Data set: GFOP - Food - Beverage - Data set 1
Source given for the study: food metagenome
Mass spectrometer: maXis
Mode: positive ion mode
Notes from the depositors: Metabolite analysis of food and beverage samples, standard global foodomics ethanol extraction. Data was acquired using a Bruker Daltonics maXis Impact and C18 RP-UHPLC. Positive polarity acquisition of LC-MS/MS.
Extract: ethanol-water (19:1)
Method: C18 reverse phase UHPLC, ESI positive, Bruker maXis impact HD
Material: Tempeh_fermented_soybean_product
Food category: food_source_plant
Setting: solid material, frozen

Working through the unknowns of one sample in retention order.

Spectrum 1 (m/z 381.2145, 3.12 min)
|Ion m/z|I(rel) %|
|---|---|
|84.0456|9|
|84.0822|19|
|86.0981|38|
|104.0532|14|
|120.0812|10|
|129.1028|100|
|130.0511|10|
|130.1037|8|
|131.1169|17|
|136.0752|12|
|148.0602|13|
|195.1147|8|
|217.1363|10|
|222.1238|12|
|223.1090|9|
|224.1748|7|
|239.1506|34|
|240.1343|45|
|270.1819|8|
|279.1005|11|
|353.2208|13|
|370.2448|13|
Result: Precursor loses CO to 353.2208. Low-mass fragments fit 130.0511 C5H8NO3+, 120.0812 C8H10N+, 84.0456 C4H6NO+.

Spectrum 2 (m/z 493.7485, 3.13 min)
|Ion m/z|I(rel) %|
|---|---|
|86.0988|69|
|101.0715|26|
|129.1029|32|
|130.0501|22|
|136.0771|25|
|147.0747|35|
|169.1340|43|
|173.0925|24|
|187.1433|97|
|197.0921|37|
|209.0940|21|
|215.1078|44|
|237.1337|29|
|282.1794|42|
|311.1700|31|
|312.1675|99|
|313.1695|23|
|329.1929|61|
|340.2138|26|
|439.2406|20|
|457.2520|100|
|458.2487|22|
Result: Low-mass fragments fit 136.0771 C8H10NO+, 130.0501 C5H8NO3+, 101.0715 C4H9N2O+. Commonly read as 136.0771 (tyrosine immonium), though other structures fit.

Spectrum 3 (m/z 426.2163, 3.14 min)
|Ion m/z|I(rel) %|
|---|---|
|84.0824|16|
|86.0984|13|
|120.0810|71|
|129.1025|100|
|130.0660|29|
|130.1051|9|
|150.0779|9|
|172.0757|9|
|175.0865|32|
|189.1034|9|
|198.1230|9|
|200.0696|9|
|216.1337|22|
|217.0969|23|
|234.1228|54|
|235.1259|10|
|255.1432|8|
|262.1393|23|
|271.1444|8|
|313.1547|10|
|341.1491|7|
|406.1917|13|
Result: Low-mass fragments fit 130.0660 C9H8N+, 120.0810 C8H10N+. Commonly read as 130.0660 (indole methylene), 120.0810 (phenylalanine immonium), though other structures fit.

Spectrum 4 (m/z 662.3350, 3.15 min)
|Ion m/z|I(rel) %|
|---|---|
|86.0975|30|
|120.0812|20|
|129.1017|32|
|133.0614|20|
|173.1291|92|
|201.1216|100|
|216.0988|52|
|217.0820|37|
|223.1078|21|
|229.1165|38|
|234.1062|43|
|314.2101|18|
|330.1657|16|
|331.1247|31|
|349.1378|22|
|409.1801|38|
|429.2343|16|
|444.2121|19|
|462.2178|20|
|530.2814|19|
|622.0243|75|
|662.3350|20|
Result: Low-mass fragments fit 120.0812 C8H10N+, 86.0975 C5H12N+. Commonly read as 120.0812 (phenylalanine immonium), 86.0975 (leucine or isoleucine immonium), though other structures fit.

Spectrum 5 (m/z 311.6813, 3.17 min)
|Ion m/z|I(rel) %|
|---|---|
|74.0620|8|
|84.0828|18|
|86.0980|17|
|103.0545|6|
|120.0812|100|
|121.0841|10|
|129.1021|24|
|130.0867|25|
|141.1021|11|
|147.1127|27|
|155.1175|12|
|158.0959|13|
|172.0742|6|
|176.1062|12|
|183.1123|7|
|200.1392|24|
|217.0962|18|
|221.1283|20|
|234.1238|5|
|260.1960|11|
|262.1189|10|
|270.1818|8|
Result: Low-mass fragments fit 103.0545 C8H7+.

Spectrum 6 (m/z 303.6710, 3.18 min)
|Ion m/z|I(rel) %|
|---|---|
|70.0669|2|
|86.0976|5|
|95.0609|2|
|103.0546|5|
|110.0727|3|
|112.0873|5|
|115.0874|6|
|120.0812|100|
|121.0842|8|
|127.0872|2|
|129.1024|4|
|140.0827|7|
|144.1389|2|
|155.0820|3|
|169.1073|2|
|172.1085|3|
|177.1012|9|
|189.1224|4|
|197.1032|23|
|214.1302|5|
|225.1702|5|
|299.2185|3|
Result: Unassigned.

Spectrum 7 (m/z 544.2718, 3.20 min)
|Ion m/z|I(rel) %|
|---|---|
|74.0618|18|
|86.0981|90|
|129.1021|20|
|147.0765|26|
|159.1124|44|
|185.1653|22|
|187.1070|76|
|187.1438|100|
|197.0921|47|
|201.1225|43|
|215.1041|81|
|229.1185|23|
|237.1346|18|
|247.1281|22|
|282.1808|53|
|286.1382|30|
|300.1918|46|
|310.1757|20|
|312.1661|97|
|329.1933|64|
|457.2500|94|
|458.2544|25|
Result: Low-mass fragments fit 147.0765 C5H11N2O3+.

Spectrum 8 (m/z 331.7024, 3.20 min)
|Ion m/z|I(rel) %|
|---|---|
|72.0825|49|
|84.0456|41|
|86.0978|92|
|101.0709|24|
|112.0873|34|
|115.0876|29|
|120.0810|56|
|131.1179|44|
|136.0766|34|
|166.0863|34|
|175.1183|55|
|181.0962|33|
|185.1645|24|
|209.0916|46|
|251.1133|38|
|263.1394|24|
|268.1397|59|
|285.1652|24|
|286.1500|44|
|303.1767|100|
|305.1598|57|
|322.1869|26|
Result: Low-mass fragments fit 120.0810 C8H10N+, 115.0876 C5H11N2O+, 101.0709 C4H9N2O+, 84.0456 C4H6NO+. Commonly read as 120.0810 (phenylalanine immonium), 84.0456 (glutamate or glutamine fragment), though other structures fit.
